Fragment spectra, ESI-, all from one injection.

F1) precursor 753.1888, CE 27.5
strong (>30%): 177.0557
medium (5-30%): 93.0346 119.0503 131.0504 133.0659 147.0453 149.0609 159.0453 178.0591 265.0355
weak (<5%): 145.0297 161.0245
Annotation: By mass alone: 133.0659 C9H9O-, 131.0504 C9H7O-, 119.0503 C8H7O-, 93.0346 C6H5O-. Often a marker: 93.0346 (phenolate); isomers are possible. No confident formula. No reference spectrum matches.

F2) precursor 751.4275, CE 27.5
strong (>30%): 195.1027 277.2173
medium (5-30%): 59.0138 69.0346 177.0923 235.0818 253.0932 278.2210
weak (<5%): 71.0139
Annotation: Ion formula probably C40H63O13-.

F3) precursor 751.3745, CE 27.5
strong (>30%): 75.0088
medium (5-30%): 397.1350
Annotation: By mass alone: 75.0088 C2H3O3-. Formula candidates: C40H55N4O8S- 0.09. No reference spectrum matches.

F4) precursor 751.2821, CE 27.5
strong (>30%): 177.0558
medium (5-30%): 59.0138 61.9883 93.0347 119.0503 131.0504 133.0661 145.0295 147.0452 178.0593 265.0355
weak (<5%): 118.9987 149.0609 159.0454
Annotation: Ion formula probably C36H47O17-.

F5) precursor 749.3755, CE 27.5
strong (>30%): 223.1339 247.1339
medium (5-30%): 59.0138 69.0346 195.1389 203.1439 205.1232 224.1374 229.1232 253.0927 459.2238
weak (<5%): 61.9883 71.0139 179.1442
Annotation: Ion formula probably C39H57O14-.

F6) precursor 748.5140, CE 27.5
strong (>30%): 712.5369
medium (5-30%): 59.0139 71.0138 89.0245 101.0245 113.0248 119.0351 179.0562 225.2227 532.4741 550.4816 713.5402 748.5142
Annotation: Composition C40H75ClNO9-; not identified further.

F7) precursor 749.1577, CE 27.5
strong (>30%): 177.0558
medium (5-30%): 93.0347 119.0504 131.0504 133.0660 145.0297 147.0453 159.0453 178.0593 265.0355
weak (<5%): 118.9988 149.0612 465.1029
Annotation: By mass alone: 133.0660 C9H9O-, 131.0504 C9H7O-, 93.0347 C6H5O-. Often a marker: 93.0347 (phenolate); isomers are possible. No confident formula. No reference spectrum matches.

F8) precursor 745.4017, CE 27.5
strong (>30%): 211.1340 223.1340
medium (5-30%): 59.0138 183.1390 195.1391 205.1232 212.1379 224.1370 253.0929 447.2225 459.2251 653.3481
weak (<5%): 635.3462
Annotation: Ion formula probably C37H61O15-.

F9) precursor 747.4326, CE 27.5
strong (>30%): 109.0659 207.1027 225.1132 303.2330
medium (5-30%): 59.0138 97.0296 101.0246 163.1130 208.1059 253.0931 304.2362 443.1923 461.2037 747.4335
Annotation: Ion formula probably C41H63O12-.

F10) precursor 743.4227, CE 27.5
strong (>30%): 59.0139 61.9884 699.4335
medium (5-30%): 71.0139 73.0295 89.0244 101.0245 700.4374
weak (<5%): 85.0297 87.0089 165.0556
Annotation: Losses from the precursor: CO2 to 699.4335. Ion formula probably C38H63O14-.

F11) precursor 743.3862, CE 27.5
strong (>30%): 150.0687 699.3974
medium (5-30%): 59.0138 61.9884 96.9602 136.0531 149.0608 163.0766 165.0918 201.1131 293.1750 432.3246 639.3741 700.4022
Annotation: Losses from the precursor: CO2 to 699.3974. Ion formula probably C37H59O15-.

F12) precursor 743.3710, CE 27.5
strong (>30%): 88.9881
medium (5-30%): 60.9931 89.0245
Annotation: By mass alone: 89.0245 C3H5O3-. Often a marker: 89.0245 (lactate); isomers are possible. Formula candidates: C46H51N2O7- 0.37. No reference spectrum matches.

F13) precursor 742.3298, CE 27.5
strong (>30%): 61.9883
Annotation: Formula candidates: C35H52NO16- 0.71. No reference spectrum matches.

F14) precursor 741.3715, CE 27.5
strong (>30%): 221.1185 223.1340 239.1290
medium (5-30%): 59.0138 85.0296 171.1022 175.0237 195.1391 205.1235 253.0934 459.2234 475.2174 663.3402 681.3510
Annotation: Losses from the precursor: C2H4O2 to 681.3510. By mass alone: 85.0296 C4H5O2-, 59.0138 C2H3O2-. Formula candidates: C38H53N4O11- 0.08. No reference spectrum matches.

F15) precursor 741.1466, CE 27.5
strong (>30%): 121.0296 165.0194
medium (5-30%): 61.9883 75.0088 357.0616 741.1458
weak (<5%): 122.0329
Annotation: Tentatively O=C(O)c1ccc(C(=O)OCCOC(=O)c2ccc(C(=O)OCCOC(=O)c3ccc(C(=O)OCCOC(=O)c4ccc(C(=O)O)cc4)cc3)cc2)cc1 (C38H30O16, [M-H]-).
Possible structures for C38H30O16 [M-H]- (probability): 55% O=C(O)c1ccc(C(=O)OCCOC(=O)c2ccc(C(=O)OCCOC(=O)c3ccc(C(=O)OCCOC(=O)c4ccc(C(=O)O)cc4)cc3)cc2)cc1 | 3% O=C(O)c1cccc(C(=O)OCCOC(=O)c2cccc(C(=O)OCCOC(=O)c3cccc(C(=O)OCCOC(=O)c4cccc(C(=O)O)c4)c3)c2)c1 (in silico) | 42% other

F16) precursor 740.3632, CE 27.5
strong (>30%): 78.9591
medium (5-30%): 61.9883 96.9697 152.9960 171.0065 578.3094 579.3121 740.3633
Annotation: Formula candidates: C33H59NO15P- 0.70. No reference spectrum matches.

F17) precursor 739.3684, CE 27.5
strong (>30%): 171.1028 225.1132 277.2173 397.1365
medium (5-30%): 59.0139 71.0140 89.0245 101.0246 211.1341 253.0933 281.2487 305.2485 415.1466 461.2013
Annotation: By mass alone: 171.1028 C9H15O3-, 101.0246 C4H5O3-, 89.0245 C3H5O3-, 71.0140 C3H3O2-, 59.0139 C2H3O2-. No confident formula. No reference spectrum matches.

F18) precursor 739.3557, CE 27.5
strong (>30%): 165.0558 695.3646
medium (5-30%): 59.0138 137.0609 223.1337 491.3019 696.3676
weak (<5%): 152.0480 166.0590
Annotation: C37H55O15-; most likely C37H56O15 as [M-H]-. No structure assigned.

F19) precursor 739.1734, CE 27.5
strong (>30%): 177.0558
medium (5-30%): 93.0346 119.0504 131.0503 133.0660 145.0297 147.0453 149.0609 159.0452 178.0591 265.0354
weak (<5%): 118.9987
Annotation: C32H35O20-; most likely C32H36O20 as [M-H]-. No structure assigned.

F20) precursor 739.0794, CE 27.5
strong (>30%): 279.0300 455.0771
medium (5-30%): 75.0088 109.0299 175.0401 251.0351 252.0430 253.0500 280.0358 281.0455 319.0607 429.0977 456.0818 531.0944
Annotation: By mass alone: 109.0299 C6H5O2-, 75.0088 C2H3O3-. No confident formula. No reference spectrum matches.

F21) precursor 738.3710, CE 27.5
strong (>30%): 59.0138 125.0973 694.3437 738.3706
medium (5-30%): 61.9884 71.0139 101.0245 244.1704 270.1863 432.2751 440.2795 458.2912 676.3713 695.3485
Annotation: By mass alone: 125.0973 C8H13O-, 101.0245 C4H5O3-, 71.0139 C3H3O2-, 59.0138 C2H3O2-. No confident formula. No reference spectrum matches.

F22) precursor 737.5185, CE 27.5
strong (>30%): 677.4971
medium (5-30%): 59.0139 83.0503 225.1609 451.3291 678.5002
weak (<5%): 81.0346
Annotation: By mass alone: 83.0503 C5H7O-, 59.0139 C2H3O2-. No confident formula. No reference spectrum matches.

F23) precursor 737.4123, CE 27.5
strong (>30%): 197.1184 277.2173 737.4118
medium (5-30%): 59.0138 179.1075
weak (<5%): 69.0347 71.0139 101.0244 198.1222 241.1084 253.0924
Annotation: C39H61O13-; most likely C39H62O13 as [M-H]-. No structure assigned.

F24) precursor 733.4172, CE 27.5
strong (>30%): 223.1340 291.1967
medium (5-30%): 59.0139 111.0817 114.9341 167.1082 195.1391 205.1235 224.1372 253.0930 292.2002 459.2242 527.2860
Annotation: By mass alone: 167.1082 C10H15O2-, 111.0817 C7H11O-, 59.0139 C2H3O2-. No confident formula. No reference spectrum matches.

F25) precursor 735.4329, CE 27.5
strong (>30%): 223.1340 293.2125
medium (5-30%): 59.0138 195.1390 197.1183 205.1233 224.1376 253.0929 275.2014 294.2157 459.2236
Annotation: Ion formula probably C40H63O12-.

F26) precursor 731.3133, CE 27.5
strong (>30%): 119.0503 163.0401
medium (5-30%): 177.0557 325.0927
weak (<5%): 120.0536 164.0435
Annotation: Ion formula probably C34H51O17-.

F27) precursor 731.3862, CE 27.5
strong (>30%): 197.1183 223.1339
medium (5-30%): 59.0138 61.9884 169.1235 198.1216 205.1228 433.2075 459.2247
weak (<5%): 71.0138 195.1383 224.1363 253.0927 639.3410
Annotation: Ion formula probably C36H59O15-.

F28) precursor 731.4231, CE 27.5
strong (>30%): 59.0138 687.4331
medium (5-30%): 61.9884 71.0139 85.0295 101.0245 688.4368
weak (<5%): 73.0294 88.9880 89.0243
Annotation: By mass alone: 101.0245 C4H5O3-, 85.0295 C4H5O2-, 71.0139 C3H3O2-, 59.0138 C2H3O2-. Formula candidates: C37H63O14- 0.86. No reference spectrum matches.

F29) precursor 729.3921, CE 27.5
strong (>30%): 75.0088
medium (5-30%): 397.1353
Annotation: By mass alone: 75.0088 C2H3O3-. Formula candidates: C46H53N2O6- 0.11. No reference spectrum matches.

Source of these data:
Study organism: Nephrolepis auriculata
Acquired on: Q Exactive
Study: Reference metabolome of Nephrolepis auriculata, several tissues, redundant spectra removed
